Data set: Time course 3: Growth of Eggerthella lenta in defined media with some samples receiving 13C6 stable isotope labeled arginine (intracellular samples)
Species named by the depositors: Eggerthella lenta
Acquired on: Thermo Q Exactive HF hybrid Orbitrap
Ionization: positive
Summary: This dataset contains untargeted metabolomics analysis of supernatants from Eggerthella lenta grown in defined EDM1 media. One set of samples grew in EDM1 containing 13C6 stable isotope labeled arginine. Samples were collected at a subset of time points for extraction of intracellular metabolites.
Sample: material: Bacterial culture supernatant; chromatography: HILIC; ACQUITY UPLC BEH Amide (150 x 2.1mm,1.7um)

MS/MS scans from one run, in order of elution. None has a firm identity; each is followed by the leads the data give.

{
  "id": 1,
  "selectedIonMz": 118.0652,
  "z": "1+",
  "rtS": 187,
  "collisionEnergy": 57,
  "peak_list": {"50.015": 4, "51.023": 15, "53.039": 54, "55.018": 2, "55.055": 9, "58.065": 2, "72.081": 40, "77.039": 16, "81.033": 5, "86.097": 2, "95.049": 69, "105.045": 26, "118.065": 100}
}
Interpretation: Ion formula C8H8N+; adduct and structure open.

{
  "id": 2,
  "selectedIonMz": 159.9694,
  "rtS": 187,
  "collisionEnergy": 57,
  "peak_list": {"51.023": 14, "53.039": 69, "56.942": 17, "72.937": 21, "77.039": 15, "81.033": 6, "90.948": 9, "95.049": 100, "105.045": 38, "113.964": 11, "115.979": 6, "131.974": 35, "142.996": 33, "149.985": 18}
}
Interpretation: Precursor loses CO to 131.974, CH2O2 to 113.964. Formula: undetermined. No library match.

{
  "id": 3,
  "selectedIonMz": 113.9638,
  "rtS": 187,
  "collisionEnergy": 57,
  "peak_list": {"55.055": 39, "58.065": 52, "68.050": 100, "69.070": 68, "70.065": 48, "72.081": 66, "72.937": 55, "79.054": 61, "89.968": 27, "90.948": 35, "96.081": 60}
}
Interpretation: Likely iron adduct ion: FeC2H4NO+. This scan alone may not settle the call. Confidence 0.95.

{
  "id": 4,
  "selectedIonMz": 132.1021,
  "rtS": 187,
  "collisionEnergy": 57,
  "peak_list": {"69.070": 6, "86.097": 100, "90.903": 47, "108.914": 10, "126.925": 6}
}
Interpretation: [M+H]+ of C6H13NO2; a weak lead is Leucine, CC(C)CC(N)C(=O)O or something close to it. Likely class: Carboxylic acids and derivatives. Confidence 0.55.
Ranked candidates for C6H13NO2 [M+H]+: 0.55 Leucine, CC(C)CC(N)C(=O)O | 0.10 Isoleucine, CCC(C)C(N)C(=O)O | 0.35 other
Assigned peaks: m/z 86.097 C5H12N+ | m/z 69.070 C5H9+

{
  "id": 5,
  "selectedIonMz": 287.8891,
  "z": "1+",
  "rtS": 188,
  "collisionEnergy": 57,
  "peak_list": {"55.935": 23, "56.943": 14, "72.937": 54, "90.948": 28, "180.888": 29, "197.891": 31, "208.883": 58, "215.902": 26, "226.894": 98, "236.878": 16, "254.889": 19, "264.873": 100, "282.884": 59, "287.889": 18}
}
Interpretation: Likely inorganic or metal-containing ion. Confidence 0.80.

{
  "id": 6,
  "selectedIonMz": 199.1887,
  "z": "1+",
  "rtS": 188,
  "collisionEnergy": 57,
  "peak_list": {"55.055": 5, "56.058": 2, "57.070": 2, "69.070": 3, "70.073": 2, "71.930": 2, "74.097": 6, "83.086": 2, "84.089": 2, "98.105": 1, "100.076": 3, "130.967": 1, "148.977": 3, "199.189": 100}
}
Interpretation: By mass alone: 74.097 C4H12N+. Formula: undetermined. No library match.

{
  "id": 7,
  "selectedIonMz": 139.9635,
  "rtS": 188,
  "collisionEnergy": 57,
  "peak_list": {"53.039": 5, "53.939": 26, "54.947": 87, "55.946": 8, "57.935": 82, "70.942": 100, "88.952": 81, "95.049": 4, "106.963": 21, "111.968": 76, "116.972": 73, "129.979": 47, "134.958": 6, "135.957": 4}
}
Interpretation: Likely inorganic or metal-containing ion. Confidence 0.80.

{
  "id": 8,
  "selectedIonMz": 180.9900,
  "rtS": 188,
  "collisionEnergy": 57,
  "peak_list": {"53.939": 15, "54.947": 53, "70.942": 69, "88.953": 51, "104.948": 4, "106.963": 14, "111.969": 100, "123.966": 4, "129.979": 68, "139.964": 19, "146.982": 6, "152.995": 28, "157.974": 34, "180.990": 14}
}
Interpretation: Likely inorganic or metal-containing ion. Confidence 0.80.

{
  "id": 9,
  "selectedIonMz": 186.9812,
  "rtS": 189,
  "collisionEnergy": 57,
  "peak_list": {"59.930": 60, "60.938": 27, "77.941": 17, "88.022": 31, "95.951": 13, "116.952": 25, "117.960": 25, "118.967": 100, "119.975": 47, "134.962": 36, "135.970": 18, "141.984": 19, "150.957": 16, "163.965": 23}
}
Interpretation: Likely inorganic or metal-containing ion. Confidence 0.80.

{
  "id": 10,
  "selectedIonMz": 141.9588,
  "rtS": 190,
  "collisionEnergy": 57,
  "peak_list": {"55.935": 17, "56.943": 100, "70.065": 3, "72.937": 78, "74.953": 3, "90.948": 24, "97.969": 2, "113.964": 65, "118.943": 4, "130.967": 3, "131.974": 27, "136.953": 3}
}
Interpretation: Likely inorganic or metal-containing ion. Confidence 0.80.

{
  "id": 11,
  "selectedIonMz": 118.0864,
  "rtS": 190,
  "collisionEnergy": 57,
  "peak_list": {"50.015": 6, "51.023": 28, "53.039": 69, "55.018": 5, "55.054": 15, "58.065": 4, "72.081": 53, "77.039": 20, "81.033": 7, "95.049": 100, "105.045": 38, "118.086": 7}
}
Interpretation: Ion formula C5H12NO2+; adduct and structure open. Likely class: Carboxylic acids and derivatives. Confidence 1.00. The spectrum may be mixed.
Assigned peaks: m/z 118.086 C5H12NO2+ (precursor) | m/z 72.081 C4H10N+ | m/z 55.054 C4H7+ | m/z 55.018 C3H3O+ | m/z 53.039 C4H5+ | m/z 51.023 C4H3+

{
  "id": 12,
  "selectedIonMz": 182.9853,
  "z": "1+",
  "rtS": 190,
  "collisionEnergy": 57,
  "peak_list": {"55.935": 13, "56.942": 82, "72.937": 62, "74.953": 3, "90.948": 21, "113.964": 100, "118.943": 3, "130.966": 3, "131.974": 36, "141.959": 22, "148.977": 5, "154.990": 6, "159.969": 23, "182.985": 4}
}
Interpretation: Likely inorganic or metal-containing ion. Confidence 0.80.

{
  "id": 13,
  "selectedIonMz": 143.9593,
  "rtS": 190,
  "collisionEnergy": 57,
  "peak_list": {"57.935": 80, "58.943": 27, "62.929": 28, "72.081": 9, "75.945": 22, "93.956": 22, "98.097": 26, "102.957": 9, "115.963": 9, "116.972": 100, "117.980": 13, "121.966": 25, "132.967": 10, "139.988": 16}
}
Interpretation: Likely inorganic or metal-containing ion. Confidence 0.80.

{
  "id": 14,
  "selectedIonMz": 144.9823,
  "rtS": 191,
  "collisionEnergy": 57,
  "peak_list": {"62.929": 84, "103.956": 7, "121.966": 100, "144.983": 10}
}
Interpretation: Likely inorganic or metal-containing ion. Confidence 0.80.

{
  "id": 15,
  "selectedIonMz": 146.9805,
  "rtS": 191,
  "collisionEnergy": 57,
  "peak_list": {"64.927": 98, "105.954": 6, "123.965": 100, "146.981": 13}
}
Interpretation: Likely inorganic or metal-containing ion. Confidence 0.80.

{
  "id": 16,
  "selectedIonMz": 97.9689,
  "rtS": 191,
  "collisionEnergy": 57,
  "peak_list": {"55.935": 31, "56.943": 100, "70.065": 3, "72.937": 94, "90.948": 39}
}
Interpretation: Likely inorganic or metal-containing ion. Confidence 0.80.

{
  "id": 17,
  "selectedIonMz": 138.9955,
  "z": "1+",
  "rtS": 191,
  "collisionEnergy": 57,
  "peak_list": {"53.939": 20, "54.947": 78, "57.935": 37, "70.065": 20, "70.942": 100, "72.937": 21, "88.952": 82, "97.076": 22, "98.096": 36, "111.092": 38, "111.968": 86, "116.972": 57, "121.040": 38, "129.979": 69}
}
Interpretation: Likely inorganic or metal-containing ion. Confidence 0.80.

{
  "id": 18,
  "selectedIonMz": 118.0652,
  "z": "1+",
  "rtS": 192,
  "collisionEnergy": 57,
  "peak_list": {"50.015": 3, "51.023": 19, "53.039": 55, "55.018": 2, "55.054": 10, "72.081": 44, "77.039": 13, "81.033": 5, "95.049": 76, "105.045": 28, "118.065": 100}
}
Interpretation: Ion formula C8H8N+; adduct and structure open.

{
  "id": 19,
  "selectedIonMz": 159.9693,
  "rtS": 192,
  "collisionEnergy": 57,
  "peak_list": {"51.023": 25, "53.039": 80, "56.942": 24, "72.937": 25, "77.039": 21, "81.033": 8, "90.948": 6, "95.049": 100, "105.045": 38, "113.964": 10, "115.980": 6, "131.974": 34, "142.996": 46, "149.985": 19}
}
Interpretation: Precursor loses CO to 131.974, CH2O2 to 113.964. Formula: undetermined. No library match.

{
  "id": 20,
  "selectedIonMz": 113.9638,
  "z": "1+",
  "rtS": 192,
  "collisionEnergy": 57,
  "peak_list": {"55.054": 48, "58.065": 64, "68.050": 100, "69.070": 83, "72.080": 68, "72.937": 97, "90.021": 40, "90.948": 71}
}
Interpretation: Likely iron adduct ion: FeC2H4NO+. This scan alone may not settle the call. Confidence 0.95.

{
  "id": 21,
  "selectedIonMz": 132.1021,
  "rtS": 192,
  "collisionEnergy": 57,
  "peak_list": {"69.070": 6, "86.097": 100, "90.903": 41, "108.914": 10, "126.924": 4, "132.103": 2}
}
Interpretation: [M+H]+ of C6H13NO2; a weak lead is Leucine, CC(C)CC(N)C(=O)O or something close to it. Likely class: Carboxylic acids and derivatives. Confidence 0.56.
Ranked candidates for C6H13NO2 [M+H]+: 0.56 Leucine, CC(C)CC(N)C(=O)O | 0.10 Isoleucine, CCC(C)C(N)C(=O)O | 0.34 other
Assigned peaks: m/z 132.103 C6H14NO2+ (precursor) | m/z 86.097 C5H12N+ | m/z 69.070 C5H9+

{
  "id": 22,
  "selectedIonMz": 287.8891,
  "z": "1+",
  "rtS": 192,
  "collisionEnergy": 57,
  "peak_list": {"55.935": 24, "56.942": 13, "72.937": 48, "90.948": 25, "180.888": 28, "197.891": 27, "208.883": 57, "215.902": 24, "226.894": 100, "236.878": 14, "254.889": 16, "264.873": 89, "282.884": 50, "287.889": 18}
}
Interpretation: Likely inorganic or metal-containing ion. Confidence 0.80.

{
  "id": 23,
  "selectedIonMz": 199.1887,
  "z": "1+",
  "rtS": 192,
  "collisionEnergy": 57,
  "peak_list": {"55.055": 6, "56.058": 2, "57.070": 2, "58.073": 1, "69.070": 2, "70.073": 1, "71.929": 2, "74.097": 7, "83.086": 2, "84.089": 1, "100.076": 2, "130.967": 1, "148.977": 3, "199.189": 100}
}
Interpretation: By mass alone: 74.097 C4H12N+. Formula: undetermined. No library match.

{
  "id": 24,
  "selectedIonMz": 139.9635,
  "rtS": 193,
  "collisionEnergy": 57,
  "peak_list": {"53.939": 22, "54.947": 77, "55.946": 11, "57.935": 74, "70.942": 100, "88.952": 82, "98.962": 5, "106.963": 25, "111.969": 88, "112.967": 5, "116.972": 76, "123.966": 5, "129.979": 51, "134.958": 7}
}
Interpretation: Likely inorganic or metal-containing ion. Confidence 0.80.

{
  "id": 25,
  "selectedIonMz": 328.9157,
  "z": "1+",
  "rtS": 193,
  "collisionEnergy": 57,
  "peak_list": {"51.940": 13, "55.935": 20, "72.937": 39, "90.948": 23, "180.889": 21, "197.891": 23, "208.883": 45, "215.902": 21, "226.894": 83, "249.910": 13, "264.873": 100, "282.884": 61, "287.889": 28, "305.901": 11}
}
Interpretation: Likely inorganic or metal-containing ion. Confidence 0.80.

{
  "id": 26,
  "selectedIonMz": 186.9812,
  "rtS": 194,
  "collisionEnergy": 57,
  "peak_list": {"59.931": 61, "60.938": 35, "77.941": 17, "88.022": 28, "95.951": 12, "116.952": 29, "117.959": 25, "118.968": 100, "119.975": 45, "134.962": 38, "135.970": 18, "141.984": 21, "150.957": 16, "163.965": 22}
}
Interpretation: Likely inorganic or metal-containing ion. Confidence 0.80.

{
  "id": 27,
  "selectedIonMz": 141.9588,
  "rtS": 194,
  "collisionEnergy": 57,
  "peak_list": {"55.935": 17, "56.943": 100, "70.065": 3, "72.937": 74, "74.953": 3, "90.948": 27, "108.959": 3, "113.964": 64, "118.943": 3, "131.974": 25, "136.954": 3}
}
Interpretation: Likely inorganic or metal-containing ion. Confidence 0.80.

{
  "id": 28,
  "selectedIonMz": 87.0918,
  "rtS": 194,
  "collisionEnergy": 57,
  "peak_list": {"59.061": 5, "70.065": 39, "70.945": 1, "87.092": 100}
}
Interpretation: Ion C4H11N2+, likely [M+H]+ of C4H10N2; structure open. Confidence 0.77.
Assigned peaks: m/z 87.092 C4H11N2+ (precursor) | m/z 70.065 C4H8N+ | m/z 59.061 C2H7N2+

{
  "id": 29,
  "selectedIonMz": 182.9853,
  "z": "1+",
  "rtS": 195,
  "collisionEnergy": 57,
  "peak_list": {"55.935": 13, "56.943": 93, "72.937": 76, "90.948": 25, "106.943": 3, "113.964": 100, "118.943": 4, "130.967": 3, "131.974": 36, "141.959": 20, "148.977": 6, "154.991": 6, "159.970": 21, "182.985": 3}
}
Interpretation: Likely inorganic or metal-containing ion. Confidence 0.80.
